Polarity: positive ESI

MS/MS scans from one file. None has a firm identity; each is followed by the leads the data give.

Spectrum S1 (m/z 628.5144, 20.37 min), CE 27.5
57.070[371] (C4H9+), 67.054[627] (C5H7+), 71.086[230] (C5H11+), 81.070[442] (C6H9+), 85.101[178] (C6H13+), 95.085[367] (C7H11+), 109.101[1000] (C8H13+), 155.106[155] (C9H15O2+),
173.118[154] (C9H17O3+), 353.195[227], 355.247[474] (C20H35O5+), 383.282[272], 411.311[740] (C24H43O5+), 412.313[128], 439.337[265], 439.380[302],
467.368[212], 495.439[183]
What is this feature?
Tentative composition C36H70NO7+.

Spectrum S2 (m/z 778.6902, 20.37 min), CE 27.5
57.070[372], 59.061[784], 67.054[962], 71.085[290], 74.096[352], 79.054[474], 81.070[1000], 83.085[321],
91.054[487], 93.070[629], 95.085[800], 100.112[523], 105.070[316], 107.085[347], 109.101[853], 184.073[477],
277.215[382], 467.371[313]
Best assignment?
Small ions: 109.101 C8H13+, 107.085 C8H11+, 105.070 C8H9+, 100.112 C6H14N+, 95.085 C7H11+, 93.070 C7H9+, 91.054 C7H7+, 83.085 C6H11+, 81.070 C6H9+, 79.054 C6H7+, 74.096 C4H12N+, 71.085 C5H11+, 67.054 C5H7+, 59.061 C2H7N2+, 57.070 C4H9+. Possible markers: 91.054 (benzyl or tropylium).

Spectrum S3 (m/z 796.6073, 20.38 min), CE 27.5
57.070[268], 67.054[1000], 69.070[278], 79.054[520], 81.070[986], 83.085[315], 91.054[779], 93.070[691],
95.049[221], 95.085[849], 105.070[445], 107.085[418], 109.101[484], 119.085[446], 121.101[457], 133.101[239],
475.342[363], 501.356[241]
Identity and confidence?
Small ions: 133.101 C10H13+, 119.085 C9H11+, 109.101 C8H13+, 107.085 C8H11+, 105.070 C8H9+, 95.085 C7H11+, 95.049 C6H7O+, 93.070 C7H9+, 91.054 C7H7+, 83.085 C6H11+, 81.070 C6H9+, 79.054 C6H7+, 69.070 C5H9+, 67.054 C5H7+, 57.070 C4H9+. Possible markers: 91.054 (benzyl or tropylium).

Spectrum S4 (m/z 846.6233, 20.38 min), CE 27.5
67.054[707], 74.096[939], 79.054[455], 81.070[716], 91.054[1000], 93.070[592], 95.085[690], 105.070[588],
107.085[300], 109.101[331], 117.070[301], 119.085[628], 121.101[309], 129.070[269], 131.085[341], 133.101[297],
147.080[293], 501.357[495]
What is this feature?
Small ions: 133.101 C10H13+, 131.085 C10H11+, 129.070 C10H9+, 119.085 C9H11+, 117.070 C9H9+, 109.101 C8H13+, 107.085 C8H11+, 105.070 C8H9+, 95.085 C7H11+, 93.070 C7H9+, 91.054 C7H7+, 81.070 C6H9+, 79.054 C6H7+, 74.096 C4H12N+, 67.054 C5H7+. Possible markers: 91.054 (benzyl or tropylium).

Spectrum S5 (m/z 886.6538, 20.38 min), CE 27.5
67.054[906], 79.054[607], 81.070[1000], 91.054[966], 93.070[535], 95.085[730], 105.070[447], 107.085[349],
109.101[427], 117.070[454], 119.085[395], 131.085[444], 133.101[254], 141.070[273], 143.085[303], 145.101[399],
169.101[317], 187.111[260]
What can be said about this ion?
Small ions: 169.101 C13H13+, 145.101 C11H13+, 143.085 C11H11+, 141.070 C11H9+, 133.101 C10H13+, 131.085 C10H11+, 119.085 C9H11+, 117.070 C9H9+, 109.101 C8H13+, 107.085 C8H11+, 105.070 C8H9+, 95.085 C7H11+, 93.070 C7H9+, 91.054 C7H7+, 81.070 C6H9+, 79.054 C6H7+, 67.054 C5H7+. Possible markers: 91.054 (benzyl or tropylium).

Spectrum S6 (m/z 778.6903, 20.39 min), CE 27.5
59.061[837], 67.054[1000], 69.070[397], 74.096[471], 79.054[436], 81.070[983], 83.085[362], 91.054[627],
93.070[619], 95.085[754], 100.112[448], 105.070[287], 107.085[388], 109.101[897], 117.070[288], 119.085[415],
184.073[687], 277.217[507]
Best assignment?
Small ions: 119.085 C9H11+, 117.070 C9H9+, 109.101 C8H13+, 107.085 C8H11+, 105.070 C8H9+, 100.112 C6H14N+, 95.085 C7H11+, 93.070 C7H9+, 91.054 C7H7+, 83.085 C6H11+, 81.070 C6H9+, 79.054 C6H7+, 74.096 C4H12N+, 69.070 C5H9+, 67.054 C5H7+, 59.061 C2H7N2+. Possible markers: 91.054 (benzyl or tropylium).

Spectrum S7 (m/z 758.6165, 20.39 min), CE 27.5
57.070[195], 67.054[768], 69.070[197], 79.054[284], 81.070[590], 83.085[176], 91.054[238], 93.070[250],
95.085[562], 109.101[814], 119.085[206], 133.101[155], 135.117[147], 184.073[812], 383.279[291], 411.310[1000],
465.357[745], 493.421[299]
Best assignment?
Small ions: 135.117 C10H15+, 133.101 C10H13+, 119.085 C9H11+, 109.101 C8H13+, 95.085 C7H11+, 93.070 C7H9+, 91.054 C7H7+, 83.085 C6H11+, 81.070 C6H9+, 79.054 C6H7+, 69.070 C5H9+, 67.054 C5H7+, 57.070 C4H9+. Possible markers: 91.054 (benzyl or tropylium).

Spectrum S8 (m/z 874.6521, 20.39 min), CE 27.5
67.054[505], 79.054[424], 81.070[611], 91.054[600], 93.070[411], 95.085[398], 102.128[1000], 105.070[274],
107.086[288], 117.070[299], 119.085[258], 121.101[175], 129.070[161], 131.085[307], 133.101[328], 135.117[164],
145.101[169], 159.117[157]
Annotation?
Small ions: 159.117 C12H15+, 145.101 C11H13+, 135.117 C10H15+, 133.101 C10H13+, 131.085 C10H11+, 129.070 C10H9+, 119.085 C9H11+, 117.070 C9H9+, 107.086 C8H11+, 105.070 C8H9+, 102.128 C6H16N+, 95.085 C7H11+, 93.070 C7H9+, 91.054 C7H7+, 81.070 C6H9+, 79.054 C6H7+, 67.054 C5H7+. Possible markers: 91.054 (benzyl or tropylium).

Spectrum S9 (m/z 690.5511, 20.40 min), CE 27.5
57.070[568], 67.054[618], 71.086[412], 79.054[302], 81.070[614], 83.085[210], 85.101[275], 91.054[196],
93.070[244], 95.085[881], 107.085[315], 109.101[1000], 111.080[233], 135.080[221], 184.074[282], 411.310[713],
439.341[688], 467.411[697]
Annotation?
Small ions: 135.080 C9H11O+, 111.080 C7H11O+, 109.101 C8H13+, 107.085 C8H11+, 95.085 C7H11+, 93.070 C7H9+, 91.054 C7H7+, 85.101 C6H13+, 83.085 C6H11+, 81.070 C6H9+, 79.054 C6H7+, 71.086 C5H11+, 67.054 C5H7+, 57.070 C4H9+. Possible markers: 91.054 (benzyl or tropylium).

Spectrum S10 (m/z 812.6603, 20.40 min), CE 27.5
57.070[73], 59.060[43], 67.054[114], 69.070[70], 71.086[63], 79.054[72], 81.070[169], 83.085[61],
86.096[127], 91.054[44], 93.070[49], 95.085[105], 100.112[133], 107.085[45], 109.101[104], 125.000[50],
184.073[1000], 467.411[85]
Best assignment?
Small ions: 109.101 C8H13+, 100.112 C6H14N+, 95.085 C7H11+, 86.096 C5H12N+, 83.085 C6H11+, 81.070 C6H9+, 79.054 C6H7+, 71.086 C5H11+, 69.070 C5H9+, 67.054 C5H7+, 57.070 C4H9+.

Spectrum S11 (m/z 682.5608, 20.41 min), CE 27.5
57.070[203] (C4H9+), 67.054[675] (C5H7+), 69.070[150] (C5H9+), 71.086[171] (C5H11+), 81.070[404] (C6H9+), 83.085[214] (C6H11+), 93.070[115] (C7H9+), 95.085[500] (C7H11+),
109.101[1000] (C8H13+), 121.101[141], 155.107[144] (C9H15O2+), 173.117[136] (C9H17O3+), 383.279[365] (C22H39O5+), 411.310[968] (C24H43O5+), 412.313[145], 437.325[114] (C26H45O5+),
465.357[775] (C28H49O5+), 493.432[466]
Annotation?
Tentative composition C40H76NO7+.

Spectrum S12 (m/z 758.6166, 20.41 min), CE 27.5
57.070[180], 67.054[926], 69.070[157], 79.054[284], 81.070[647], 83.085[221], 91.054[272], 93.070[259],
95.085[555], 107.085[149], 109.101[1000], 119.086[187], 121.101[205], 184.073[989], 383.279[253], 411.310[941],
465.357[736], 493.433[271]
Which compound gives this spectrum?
Small ions: 119.086 C9H11+, 109.101 C8H13+, 107.085 C8H11+, 95.085 C7H11+, 93.070 C7H9+, 91.054 C7H7+, 83.085 C6H11+, 81.070 C6H9+, 79.054 C6H7+, 69.070 C5H9+, 67.054 C5H7+, 57.070 C4H9+. Possible markers: 91.054 (benzyl or tropylium).

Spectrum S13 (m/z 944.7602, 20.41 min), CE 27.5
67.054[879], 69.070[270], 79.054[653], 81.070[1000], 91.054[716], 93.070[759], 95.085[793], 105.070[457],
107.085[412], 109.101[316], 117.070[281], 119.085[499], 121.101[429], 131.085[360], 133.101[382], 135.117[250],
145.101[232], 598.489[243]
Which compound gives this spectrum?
Tentative composition C61H100NO6+.

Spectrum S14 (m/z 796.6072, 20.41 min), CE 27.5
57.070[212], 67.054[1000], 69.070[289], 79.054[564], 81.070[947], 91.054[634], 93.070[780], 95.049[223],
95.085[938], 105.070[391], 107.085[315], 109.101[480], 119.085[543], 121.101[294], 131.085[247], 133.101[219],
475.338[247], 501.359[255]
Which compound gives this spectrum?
Small ions: 133.101 C10H13+, 131.085 C10H11+, 119.085 C9H11+, 109.101 C8H13+, 107.085 C8H11+, 105.070 C8H9+, 95.085 C7H11+, 95.049 C6H7O+, 93.070 C7H9+, 91.054 C7H7+, 81.070 C6H9+, 79.054 C6H7+, 69.070 C5H9+, 67.054 C5H7+, 57.070 C4H9+. Possible markers: 91.054 (benzyl or tropylium).

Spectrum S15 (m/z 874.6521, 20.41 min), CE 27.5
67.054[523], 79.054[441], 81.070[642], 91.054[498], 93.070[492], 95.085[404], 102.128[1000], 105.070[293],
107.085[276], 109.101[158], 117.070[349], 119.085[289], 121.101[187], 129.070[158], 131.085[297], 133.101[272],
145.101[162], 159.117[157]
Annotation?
Small ions: 159.117 C12H15+, 145.101 C11H13+, 133.101 C10H13+, 131.085 C10H11+, 129.070 C10H9+, 119.085 C9H11+, 117.070 C9H9+, 109.101 C8H13+, 107.085 C8H11+, 105.070 C8H9+, 102.128 C6H16N+, 95.085 C7H11+, 93.070 C7H9+, 91.054 C7H7+, 81.070 C6H9+, 79.054 C6H7+, 67.054 C5H7+. Possible markers: 91.054 (benzyl or tropylium).

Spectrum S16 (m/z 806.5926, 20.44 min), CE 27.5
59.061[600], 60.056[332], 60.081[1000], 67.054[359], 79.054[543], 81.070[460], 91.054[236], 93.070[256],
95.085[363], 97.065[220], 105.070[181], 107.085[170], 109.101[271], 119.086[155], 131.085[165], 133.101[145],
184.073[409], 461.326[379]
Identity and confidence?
Small ions: 133.101 C10H13+, 131.085 C10H11+, 119.086 C9H11+, 109.101 C8H13+, 107.085 C8H11+, 105.070 C8H9+, 97.065 C6H9O+, 95.085 C7H11+, 93.070 C7H9+, 91.054 C7H7+, 81.070 C6H9+, 79.054 C6H7+, 67.054 C5H7+, 60.081 C3H10N+, 59.061 C2H7N2+. Possible markers: 91.054 (benzyl or tropylium).

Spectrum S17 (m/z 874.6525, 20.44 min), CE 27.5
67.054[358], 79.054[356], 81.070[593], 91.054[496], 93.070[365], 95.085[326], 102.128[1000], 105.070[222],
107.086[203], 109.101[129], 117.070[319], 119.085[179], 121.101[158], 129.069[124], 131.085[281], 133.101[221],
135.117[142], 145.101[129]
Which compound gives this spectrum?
Small ions: 145.101 C11H13+, 135.117 C10H15+, 133.101 C10H13+, 131.085 C10H11+, 129.069 C10H9+, 119.085 C9H11+, 117.070 C9H9+, 109.101 C8H13+, 107.086 C8H11+, 105.070 C8H9+, 102.128 C6H16N+, 95.085 C7H11+, 93.070 C7H9+, 91.054 C7H7+, 81.070 C6H9+, 79.054 C6H7+, 67.054 C5H7+. Possible markers: 91.054 (benzyl or tropylium).

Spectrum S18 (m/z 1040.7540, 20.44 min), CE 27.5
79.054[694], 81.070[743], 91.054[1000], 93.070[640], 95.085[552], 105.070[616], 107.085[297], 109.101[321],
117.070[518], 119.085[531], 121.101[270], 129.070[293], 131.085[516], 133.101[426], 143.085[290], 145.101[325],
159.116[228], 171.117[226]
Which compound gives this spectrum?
Small ions: 171.117 C13H15+, 159.116 C12H15+, 145.101 C11H13+, 143.085 C11H11+, 133.101 C10H13+, 131.085 C10H11+, 129.070 C10H9+, 119.085 C9H11+, 117.070 C9H9+, 109.101 C8H13+, 107.085 C8H11+, 105.070 C8H9+, 95.085 C7H11+, 93.070 C7H9+, 91.054 C7H7+, 81.070 C6H9+, 79.054 C6H7+. Possible markers: 91.054 (benzyl or tropylium).

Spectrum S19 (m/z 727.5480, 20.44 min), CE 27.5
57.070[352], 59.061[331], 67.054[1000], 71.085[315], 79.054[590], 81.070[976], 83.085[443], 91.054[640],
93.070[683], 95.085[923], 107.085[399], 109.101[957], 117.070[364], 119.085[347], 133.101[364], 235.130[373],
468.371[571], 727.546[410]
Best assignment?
Small ions: 133.101 C10H13+, 119.085 C9H11+, 117.070 C9H9+, 109.101 C8H13+, 107.085 C8H11+, 95.085 C7H11+, 93.070 C7H9+, 91.054 C7H7+, 83.085 C6H11+, 81.070 C6H9+, 79.054 C6H7+, 71.085 C5H11+, 67.054 C5H7+, 59.061 C2H7N2+, 57.070 C4H9+. Possible markers: 91.054 (benzyl or tropylium).

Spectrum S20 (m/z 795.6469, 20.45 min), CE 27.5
57.070[277] (C4H9+), 67.054[1000] (C5H7+), 69.070[249] (C5H9+), 74.096[389], 79.054[400] (C6H7+), 81.070[890] (C6H9+), 83.085[252] (C6H11+), 91.054[513] (C7H7+),
93.070[550] (C7H9+), 95.085[995] (C7H11+), 102.128[226], 105.070[277] (C8H9+), 107.085[329] (C8H11+), 109.101[531] (C8H13+), 119.085[313] (C9H11+), 121.101[292],
131.085[243] (C10H11+), 197.081[350] (C10H13O4+)
Identity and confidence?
Tentative composition C49H88NaO6+.

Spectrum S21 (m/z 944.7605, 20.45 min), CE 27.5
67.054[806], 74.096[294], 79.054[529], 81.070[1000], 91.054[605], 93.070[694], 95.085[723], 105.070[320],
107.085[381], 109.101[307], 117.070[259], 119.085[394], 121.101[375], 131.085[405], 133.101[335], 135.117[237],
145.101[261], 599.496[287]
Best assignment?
Composition C61H100NO6+; not identified further. Class: Glycerolipids. The selected precursor is its M+2 isotope peak.

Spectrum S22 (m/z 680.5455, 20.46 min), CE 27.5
57.070[150] (C4H9+), 67.054[523] (C5H7+), 69.070[99] (C5H9+), 71.086[171] (C5H11+), 79.054[115] (C6H7+), 81.070[715] (C6H9+), 83.085[118] (C6H11+), 85.101[114] (C6H13+),
91.054[99] (C7H7+), 93.070[120] (C7H9+), 95.085[405] (C7H11+), 109.101[685] (C8H13+), 383.279[1000] (C22H39O5+), 384.282[118], 463.342[350] (C28H47O5+), 491.373[435] (C30H51O5+),
491.409[179] (C31H55O4+), 519.438[131]
Identity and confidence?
Tentative composition C40H74NO7+.

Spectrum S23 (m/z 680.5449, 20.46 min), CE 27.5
57.070[104] (C4H9+), 59.061[126], 67.054[265] (C5H7+), 79.054[115] (C6H7+), 81.070[402] (C6H9+), 91.054[101] (C7H7+), 93.070[184] (C7H9+), 95.085[212] (C7H11+),
107.085[141] (C8H11+), 109.101[161] (C8H13+), 133.101[166] (C10H13+), 135.117[119] (C10H15+), 149.132[117] (C11H17+), 195.138[239] (C12H19O2+), 383.279[124] (C22H39O5+), 451.341[1000] (C27H47O5+),
452.345[162], 463.303[519]
What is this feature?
Ion C40H74NO7+, likely [M+NH4]+ of C40H70O7; structure open.
Candidates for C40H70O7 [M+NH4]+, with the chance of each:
CCC=CCCOC(CCCCC(=O)OCC(CO)COC(=O)CCCCCCCC=CCC=CCCCCC)OCCC=CCC, p=0.14
CCCC=CCCOC(CCC(=O)OCC(CO)COC(=O)CCCCCCCC=CCC=CCCCCC)OCCC=CCCC, p=0.04
none of these, p=0.82

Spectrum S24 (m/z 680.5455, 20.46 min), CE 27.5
57.070[198] (C4H9+), 67.054[696] (C5H7+), 71.086[193] (C5H11+), 79.054[130] (C6H7+), 81.070[936] (C6H9+), 83.085[156] (C6H11+), 85.101[144] (C6H13+), 93.070[169] (C7H9+),
95.085[470] (C7H11+), 107.085[137] (C8H11+), 109.101[792] (C8H13+), 119.085[126] (C9H11+), 123.117[116], 383.279[1000] (C22H39O5+), 451.342[213] (C27H47O5+), 463.345[361],
491.373[446] (C30H51O5+), 519.440[133] (C33H59O4+)
What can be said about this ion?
Tentative composition C40H74NO7+.

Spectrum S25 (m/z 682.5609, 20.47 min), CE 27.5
57.070[277] (C4H9+), 59.061[437], 60.056[414], 67.054[635] (C5H7+), 81.070[538] (C6H9+), 83.085[219] (C6H11+), 93.070[197] (C7H9+), 95.085[477] (C7H11+),
109.101[1000] (C8H13+), 383.280[242], 409.295[355] (C24H41O5+), 411.310[342] (C24H43O5+), 437.326[325] (C26H45O5+), 439.342[229] (C26H47O5+), 452.344[235], 453.348[285],
465.360[439], 493.421[254]
What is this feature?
Tentative composition C40H76NO7+.
